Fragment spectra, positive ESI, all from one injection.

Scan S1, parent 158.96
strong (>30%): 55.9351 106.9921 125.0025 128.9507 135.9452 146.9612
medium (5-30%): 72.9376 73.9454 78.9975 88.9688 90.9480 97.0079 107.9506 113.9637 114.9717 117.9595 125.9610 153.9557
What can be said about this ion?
Reads as inorganic or metal-containing ion. Retention time: 2.5 min.

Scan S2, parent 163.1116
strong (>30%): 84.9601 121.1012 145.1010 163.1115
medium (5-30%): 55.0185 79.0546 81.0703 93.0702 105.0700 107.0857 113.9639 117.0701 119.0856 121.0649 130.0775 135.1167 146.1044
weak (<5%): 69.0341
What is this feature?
Low-mass fragments fit 145.1010 C11H13+, 121.1012 C9H13+, 93.0702 C7H9+. Retention time: 2.5 min.

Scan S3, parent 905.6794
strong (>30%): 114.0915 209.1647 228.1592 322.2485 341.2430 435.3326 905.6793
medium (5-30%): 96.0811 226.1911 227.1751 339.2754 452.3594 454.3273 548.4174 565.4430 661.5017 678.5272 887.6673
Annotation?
Low-mass fragments fit 96.0811 C6H10N+. Retention time: 2.5 min.

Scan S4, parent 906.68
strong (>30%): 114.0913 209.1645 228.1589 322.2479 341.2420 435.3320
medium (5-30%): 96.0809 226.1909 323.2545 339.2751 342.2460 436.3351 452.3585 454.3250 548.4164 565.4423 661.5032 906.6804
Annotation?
Low-mass fragments fit 96.0809 C6H10N+. Retention time: 2.5 min.

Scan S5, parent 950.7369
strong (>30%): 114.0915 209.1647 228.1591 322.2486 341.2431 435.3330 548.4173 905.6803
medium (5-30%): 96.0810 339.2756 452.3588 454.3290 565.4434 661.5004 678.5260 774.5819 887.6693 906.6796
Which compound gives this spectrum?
Low-mass fragments fit 96.0810 C6H10N+. Retention time: 2.5 min.

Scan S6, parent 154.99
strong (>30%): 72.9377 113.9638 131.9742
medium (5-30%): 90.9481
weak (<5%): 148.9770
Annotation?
Reads as inorganic or metal-containing ion. Retention time: 2.7 min.

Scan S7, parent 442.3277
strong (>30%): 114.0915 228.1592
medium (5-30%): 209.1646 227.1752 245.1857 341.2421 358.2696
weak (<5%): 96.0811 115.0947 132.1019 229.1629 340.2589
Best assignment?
Unknown. Retention time: 2.7 min.

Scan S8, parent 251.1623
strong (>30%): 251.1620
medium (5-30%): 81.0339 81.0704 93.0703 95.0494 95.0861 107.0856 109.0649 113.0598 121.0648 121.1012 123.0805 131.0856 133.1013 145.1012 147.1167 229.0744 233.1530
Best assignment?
Low-mass fragments fit 145.1012 C11H13+, 95.0861 C7H11+, 81.0704 C6H9+. Retention time: 2.7 min.

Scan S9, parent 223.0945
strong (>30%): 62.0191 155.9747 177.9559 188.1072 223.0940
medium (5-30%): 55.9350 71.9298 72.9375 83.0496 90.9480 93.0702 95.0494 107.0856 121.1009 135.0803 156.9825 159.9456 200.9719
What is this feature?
Low-mass fragments fit 107.0856 C8H11+, 93.0702 C7H9+, 83.0496 C5H7O+. Retention time: 2.7 min.

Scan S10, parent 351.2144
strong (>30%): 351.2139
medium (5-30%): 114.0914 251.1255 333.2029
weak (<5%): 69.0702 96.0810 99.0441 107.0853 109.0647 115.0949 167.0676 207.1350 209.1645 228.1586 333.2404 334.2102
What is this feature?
No confident match or formula. Retention time: 2.8 min.

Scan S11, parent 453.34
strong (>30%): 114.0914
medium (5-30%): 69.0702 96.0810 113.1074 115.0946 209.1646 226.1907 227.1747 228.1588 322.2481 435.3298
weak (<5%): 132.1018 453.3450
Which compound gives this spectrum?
Low-mass fragments fit 113.1074 C6H13N2+, 96.0810 C6H10N+, 69.0702 C5H9+. Retention time: 2.8 min.

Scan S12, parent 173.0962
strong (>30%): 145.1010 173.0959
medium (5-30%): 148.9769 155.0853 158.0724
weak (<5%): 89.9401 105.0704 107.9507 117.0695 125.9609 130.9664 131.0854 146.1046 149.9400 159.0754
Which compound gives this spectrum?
Low-mass fragments fit 155.0853 C12H11+, 145.1010 C11H13+, 131.0854 C10H11+. Retention time: 2.8 min.

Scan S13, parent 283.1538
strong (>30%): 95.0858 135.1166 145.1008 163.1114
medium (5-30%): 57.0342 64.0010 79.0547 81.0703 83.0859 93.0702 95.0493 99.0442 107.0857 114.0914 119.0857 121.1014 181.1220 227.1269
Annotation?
Low-mass fragments fit 145.1008 C11H13+, 135.1166 C10H15+, 95.0858 C7H11+. Retention time: 2.8 min.

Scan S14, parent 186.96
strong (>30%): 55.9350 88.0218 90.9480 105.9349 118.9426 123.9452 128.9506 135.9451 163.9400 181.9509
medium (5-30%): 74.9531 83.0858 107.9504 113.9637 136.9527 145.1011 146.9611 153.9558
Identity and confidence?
Reads as inorganic or metal-containing ion. Retention time: 2.8 min.

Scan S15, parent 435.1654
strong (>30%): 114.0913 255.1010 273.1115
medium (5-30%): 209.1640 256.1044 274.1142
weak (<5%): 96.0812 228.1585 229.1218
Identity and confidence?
Unknown. Retention time: 2.8 min.

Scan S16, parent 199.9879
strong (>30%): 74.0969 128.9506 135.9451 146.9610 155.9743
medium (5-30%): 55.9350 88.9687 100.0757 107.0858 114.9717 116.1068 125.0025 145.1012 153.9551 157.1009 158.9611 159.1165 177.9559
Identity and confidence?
Probably not a sample metabolite as such: iron adduct ion, FeC5H8N2O3+. Retention time: 2.9 min.

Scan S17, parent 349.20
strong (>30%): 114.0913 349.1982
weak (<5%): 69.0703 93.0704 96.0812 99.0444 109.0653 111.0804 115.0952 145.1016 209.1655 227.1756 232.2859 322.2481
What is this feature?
Low-mass fragments fit 99.0444 C5H7O2+, 96.0812 C6H10N+, 69.0703 C5H9+. Retention time: 2.9 min.

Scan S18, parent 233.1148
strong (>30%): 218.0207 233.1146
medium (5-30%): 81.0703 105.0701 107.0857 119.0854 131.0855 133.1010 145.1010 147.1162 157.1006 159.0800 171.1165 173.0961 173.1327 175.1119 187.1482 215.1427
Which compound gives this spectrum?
Low-mass fragments fit 147.1162 C11H15+, 133.1010 C10H13+, 105.0701 C8H9+. Retention time: 2.9 min.

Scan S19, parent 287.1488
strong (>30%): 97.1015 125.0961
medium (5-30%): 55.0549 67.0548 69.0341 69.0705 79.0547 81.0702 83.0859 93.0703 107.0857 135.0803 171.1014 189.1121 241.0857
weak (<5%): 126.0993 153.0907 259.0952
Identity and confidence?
Low-mass fragments fit 97.1015 C7H13+, 83.0859 C6H11+, 55.0549 C4H7+. Retention time: 2.9 min.

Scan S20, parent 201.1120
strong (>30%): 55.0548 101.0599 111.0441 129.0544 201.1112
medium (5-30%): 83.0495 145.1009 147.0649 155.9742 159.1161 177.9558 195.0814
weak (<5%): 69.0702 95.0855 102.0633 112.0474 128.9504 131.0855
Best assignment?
Possibly a dimer of the ion at 101.0599. Low-mass fragments fit 83.0495 C5H7O+, 55.0548 C4H7+. Retention time: 3.0 min.

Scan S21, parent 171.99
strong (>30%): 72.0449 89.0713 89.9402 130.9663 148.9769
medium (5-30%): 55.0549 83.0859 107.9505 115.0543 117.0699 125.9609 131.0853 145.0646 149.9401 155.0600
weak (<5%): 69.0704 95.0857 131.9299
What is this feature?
Reads as inorganic or metal-containing ion. Retention time: 3.0 min.

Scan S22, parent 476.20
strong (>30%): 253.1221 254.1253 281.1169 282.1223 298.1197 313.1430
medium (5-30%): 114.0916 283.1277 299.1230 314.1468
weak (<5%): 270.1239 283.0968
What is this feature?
Best ion formula, uncertain: C25H31O9+. The selected precursor is its M+1 isotope peak. Retention time: 3.0 min.

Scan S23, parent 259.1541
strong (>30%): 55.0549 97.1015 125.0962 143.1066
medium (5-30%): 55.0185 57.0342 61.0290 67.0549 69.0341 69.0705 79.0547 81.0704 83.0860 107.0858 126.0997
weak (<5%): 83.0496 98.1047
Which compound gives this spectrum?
Low-mass fragments fit 97.1015 C7H13+, 83.0860 C6H11+, 55.0549 C4H7+. Retention time: 3.0 min.

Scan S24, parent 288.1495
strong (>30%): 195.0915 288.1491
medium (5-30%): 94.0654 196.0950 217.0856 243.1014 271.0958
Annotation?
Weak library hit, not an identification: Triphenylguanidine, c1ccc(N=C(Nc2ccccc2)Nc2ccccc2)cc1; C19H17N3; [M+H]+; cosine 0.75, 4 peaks. Low-mass fragments fit 94.0654 C6H8N+. Retention time: 3.0 min.

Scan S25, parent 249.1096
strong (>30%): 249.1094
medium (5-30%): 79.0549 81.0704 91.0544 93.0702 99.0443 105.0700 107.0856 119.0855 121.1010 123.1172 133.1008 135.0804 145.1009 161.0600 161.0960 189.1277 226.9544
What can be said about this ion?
Low-mass fragments fit 133.1008 C10H13+, 107.0856 C8H11+, 81.0704 C6H9+. Retention time: 3.0 min.

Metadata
Organism: Euphorbiaceae
Mass spectrometer: Q-Exactive Plus
Preparation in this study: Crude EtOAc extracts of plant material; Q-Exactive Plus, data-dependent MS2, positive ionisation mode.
Setting: New Caledonia
Method: Q-Exactive Plus, ddMS2, positive mode
Extract: ethyl acetate
Material: plant crude extract
Title: New Caledonian Euphorbiaceae part1
MassIVE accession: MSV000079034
